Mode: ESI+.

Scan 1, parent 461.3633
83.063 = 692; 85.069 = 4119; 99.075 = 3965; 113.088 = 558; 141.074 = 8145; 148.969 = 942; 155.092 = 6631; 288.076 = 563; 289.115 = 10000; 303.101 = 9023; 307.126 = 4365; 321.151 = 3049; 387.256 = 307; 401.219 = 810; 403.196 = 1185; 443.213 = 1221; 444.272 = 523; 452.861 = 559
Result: Tentative composition C29H49O4+. A better scan would help confirm this. Some main peaks are unassigned, so the spectrum may be mixed. Retention time: 32.8 min.

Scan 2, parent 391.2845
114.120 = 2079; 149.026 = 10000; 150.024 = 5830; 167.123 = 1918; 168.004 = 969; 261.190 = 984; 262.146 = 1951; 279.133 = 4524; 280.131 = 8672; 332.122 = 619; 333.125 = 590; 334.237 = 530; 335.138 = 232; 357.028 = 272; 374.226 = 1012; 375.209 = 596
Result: Tentative composition C24H39O4+. Some main peaks are unassigned, so the spectrum may be mixed. Retention time: 33.8 min.

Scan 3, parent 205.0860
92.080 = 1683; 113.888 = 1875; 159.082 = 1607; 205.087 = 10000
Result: Tentative composition C12H13O3+. Retention time: 33.5 min.

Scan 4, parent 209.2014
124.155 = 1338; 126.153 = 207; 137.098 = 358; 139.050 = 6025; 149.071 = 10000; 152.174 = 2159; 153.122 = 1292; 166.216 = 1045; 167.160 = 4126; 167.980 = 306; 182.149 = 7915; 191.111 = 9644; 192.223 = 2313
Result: Tentative composition C13H25N2+. A better scan would help confirm this. Some main peaks are unassigned, so the spectrum may be mixed. Retention time: 33.4 min.

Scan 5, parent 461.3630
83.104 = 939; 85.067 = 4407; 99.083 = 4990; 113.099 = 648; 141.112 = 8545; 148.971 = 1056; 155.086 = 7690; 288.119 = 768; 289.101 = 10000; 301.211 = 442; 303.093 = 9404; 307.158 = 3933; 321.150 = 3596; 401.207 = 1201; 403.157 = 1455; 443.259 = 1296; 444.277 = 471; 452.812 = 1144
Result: Tentative composition C29H49O4+. This ion alone may not settle the call. Some main peaks are unassigned, so the spectrum may be mixed. Retention time: 33.8 min.

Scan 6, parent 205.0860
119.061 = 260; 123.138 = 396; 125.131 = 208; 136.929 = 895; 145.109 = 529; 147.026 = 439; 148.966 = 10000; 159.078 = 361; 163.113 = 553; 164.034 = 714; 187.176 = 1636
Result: Tentative composition C12H13O3+. A better scan would help confirm this. Some main peaks are unassigned, so the spectrum may be mixed. Retention time: 33.7 min.

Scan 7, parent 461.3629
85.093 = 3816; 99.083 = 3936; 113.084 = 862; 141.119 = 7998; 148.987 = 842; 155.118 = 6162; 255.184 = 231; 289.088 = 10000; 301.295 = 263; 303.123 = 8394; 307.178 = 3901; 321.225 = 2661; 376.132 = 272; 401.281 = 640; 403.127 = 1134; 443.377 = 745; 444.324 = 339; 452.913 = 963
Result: Tentative composition C29H49O4+. This ion alone may not settle the call. Some main peaks are unassigned, so the spectrum may be mixed. Retention time: 33.4 min.

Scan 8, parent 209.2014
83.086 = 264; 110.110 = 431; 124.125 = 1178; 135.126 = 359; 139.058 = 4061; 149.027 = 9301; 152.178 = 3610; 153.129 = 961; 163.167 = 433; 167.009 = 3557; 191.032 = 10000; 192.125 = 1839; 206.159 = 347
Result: Likely siloxane background ion. A better scan would help confirm this. Confidence 0.93. Retention time: 33.7 min.

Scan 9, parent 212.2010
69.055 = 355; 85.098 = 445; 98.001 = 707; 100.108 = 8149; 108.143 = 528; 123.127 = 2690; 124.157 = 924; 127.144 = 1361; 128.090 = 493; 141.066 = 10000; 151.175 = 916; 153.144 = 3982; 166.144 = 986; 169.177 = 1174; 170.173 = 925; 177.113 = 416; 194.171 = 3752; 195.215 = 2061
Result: Tentative composition C13H26NO+. Some main peaks are unassigned, so the spectrum may be mixed. Retention time: 32.9 min.

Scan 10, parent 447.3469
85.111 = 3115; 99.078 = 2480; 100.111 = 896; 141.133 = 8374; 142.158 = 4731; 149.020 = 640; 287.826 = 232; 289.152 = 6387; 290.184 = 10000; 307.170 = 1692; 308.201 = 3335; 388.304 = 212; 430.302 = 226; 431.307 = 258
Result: Tentative composition C28H47O4+. Some main peaks are unassigned, so the spectrum may be mixed. Retention time: 34.0 min.

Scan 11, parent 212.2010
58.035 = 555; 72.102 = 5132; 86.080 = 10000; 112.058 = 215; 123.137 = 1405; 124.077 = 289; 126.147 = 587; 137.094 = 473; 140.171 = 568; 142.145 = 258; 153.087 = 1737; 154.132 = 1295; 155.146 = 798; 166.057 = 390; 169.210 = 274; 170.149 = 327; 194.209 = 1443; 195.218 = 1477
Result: Tentative composition C13H26NO+. Some main peaks are unassigned, so the spectrum may be mixed. Retention time: 33.5 min.

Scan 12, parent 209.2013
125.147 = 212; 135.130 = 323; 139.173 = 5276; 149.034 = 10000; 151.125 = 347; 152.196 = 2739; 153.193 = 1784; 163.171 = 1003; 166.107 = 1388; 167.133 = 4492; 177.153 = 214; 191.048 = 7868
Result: Likely siloxane background ion. A better scan would help confirm this. Confidence 0.93. Retention time: 32.7 min.

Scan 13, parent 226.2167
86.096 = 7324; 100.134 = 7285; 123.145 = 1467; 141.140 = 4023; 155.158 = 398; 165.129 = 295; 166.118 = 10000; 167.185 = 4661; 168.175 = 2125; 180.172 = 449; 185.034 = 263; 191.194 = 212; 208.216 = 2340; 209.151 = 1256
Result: Tentative composition C14H28NO+. Some main peaks are unassigned, so the spectrum may be mixed. Retention time: 32.7 min.

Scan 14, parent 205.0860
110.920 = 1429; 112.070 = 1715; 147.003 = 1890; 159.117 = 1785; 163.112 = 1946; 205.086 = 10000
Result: Tentative composition C12H13O3+. A better scan would help confirm this. Retention time: 32.9 min.

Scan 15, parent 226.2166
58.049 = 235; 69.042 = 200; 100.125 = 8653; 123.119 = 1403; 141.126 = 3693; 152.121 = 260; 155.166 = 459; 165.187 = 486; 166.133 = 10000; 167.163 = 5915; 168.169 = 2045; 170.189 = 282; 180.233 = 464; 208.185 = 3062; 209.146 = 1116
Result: Tentative composition C14H28NO+. A better scan would help confirm this. Some main peaks are unassigned, so the spectrum may be mixed. Retention time: 32.9 min.

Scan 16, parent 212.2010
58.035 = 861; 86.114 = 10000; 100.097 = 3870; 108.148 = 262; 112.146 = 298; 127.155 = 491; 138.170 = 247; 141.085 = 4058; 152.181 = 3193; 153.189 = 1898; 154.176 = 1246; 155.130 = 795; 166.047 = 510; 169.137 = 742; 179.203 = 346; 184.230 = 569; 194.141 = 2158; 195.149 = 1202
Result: Tentative composition C13H26NO+. Some main peaks are unassigned, so the spectrum may be mixed. Retention time: 32.7 min.

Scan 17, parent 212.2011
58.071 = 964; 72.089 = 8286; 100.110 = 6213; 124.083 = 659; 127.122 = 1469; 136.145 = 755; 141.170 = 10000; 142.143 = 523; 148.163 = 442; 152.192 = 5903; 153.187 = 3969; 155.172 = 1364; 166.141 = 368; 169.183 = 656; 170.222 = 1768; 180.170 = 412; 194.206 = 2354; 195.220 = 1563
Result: Tentative composition C13H26NO+. Some main peaks are unassigned, so the spectrum may be mixed. Retention time: 33.3 min.

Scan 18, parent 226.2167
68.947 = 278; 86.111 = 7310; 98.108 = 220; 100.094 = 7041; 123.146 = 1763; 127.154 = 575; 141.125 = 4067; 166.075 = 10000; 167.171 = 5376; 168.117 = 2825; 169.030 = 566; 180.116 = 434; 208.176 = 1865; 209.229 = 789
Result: Tentative composition C14H28NO+. A better scan would help confirm this. Some main peaks are unassigned, so the spectrum may be mixed. Retention time: 33.5 min.

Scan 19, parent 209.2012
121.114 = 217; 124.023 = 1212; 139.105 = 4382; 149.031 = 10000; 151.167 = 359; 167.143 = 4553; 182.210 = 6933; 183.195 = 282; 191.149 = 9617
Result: Tentative composition C13H25N2+. A better scan would help confirm this. Some main peaks are unassigned, so the spectrum may be mixed. Retention time: 33.1 min.

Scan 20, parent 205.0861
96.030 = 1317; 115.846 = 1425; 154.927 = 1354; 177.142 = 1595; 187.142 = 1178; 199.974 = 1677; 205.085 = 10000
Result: Ion formula C12H13O3+; adduct and structure open. A better scan would help confirm this. Retention time: 33.1 min.

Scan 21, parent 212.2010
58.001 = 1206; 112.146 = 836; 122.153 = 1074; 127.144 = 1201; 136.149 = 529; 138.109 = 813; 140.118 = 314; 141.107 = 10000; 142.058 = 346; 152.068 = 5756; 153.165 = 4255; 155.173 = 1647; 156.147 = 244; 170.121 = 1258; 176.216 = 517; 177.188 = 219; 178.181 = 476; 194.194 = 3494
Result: Tentative composition C13H26NO+. Some main peaks are unassigned, so the spectrum may be mixed. Retention time: 33.9 min.

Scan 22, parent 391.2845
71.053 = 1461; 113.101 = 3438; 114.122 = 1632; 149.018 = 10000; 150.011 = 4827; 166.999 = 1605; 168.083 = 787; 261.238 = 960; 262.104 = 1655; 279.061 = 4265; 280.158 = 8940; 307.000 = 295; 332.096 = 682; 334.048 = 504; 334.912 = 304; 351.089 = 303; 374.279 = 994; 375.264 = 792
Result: Tentative composition C24H39O4+. Some main peaks are unassigned, so the spectrum may be mixed. Retention time: 34.0 min.

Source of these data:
Acquired on: LTQ Velos ETD
Method: LC-MS/MS lipidomics, positive mode
Run type: pooled QC
Project: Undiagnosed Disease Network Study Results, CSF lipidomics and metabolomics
